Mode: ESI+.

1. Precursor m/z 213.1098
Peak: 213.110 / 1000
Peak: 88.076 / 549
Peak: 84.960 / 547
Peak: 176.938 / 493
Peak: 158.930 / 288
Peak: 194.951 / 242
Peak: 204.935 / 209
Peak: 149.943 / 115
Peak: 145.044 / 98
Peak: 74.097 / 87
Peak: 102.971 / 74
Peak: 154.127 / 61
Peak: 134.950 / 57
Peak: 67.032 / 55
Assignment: Best ion formula, uncertain: C9H18NaO4+. Another ion of the same compound would help confirm this. Much of the strong signal is not assigned to this ion. tR 2.9 min.

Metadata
Acquired on: Q-Exactive
Sample metadata: run type: blank; method: positive mode LC-MS/MS, Q-Exactive
Study: Mouse Lung Tissue Extract
